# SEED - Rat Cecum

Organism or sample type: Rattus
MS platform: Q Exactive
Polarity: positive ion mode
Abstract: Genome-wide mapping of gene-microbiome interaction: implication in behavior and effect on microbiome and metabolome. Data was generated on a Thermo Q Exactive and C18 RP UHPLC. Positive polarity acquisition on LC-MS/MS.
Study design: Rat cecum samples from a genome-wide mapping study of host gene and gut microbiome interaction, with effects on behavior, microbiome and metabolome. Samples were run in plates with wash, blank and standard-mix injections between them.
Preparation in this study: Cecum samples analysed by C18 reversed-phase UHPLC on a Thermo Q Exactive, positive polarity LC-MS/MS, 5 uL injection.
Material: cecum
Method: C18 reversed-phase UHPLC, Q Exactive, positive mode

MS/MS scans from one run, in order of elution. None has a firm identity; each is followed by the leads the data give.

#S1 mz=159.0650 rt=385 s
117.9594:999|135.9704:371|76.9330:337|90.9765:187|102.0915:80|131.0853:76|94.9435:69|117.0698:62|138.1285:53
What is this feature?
Reads as inorganic or metal-containing ion. This scan alone may not settle the call.

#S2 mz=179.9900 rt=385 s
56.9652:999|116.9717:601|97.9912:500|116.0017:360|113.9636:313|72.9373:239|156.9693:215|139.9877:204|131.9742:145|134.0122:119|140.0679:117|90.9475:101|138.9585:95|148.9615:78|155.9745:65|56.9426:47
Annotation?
Reads as inorganic or metal-containing ion.

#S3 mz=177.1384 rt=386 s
177.1383:999 <C11H17N2+ precursor>|134.0962:336 <C9H12N+>|121.1009:286 <C9H13+>|119.0490:240|95.0855:180 <C7H11+>|107.0858:146 <C8H11+>|93.0700:55 <C7H9+>|111.9683:49|81.0704:44 <C6H9+>|91.0541:39 <C7H7+>|83.0857:36 <C6H11+>|135.1168:32 <C10H15+>|58.0656:30 <C3H8N+>|134.0192:26|55.0549:25 <C4H7+>|87.0639:21
What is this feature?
C11H17N2+; most likely C11H16N2 as [M+H]+. No structure assigned.
Structure candidates for C11H16N2 [M+H]+, most likely first: 1-(3-Methylphenyl)piperazine, Cc1cccc(N2CCNCC2)c1: 0.10; 1-(4-methylphenyl)piperazine, Cc1ccc(N2CCNCC2)cc1: 0.06; Ortho-Methylphenylpiperazine, Cc1ccccc1N1CCNCC1: 0.04; something else: 0.80

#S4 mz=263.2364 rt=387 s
263.2363:999 <C18H31O+ precursor>|95.0854:548 <C7H11+>|81.0699:504 <C6H9+>|109.1012:489 <C8H13+>|245.2266:335 <C18H29+>|67.0548:218 <C5H7+>|121.1014:215 <C9H13+>|135.1169:206 <C10H15+>|149.1326:185 <C11H17+>|107.0858:173 <C8H11+>|123.1169:160 <C9H15+>|93.0700:100 <C7H9+>|119.0856:85 <C9H11+>|147.1179:85|161.1330:76 <C12H17+>|163.1481:72 <C12H19+>|57.0704:72 <C4H9+>|133.1015:65 <C10H13+>|64.9778:63|105.0701:60 <C8H9+>|189.1637:54 <C14H21+>|87.9770:54
What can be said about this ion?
Composition C18H31O+; not identified further.

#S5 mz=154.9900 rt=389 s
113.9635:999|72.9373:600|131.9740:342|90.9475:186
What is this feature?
Reads as inorganic or metal-containing ion.

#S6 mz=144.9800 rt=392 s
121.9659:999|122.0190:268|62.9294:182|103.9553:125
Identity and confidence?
Reads as inorganic or metal-containing ion.

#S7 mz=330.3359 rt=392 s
330.3356:999 <C20H44NO2+ precursor>|312.2893:178|252.2676:106 <C17H34N+>|60.0447:103 <C2H6NO+>|88.0755:57 <C4H10NO+>|106.0861:40 <C4H12NO2+>|312.3232:33|71.0859:27 <C5H11+>|155.0991:23|70.8824:21
Which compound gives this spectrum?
Composition C20H44NO2+; not identified further. This scan alone may not settle the call.
Structure candidates for C20H43NO2 [M+H]+, most likely first: 2-[hexadecyl(2-hydroxyethyl)amino]ethanol, CCCCCCCCCCCCCCCCN(CCO)CCO: 0.24; something else: 0.76

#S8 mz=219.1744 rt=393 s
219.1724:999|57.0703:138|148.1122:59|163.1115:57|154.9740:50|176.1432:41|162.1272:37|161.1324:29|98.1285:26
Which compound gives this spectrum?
Mass differences fit C4H8 to 163.1115. Low-mass fragments fit 163.1115 C11H15O+, 162.1272 C11H16N+, 161.1324 C12H17+, 148.1122 C10H14N+, 57.0703 C4H9+. Formula: undetermined. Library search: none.
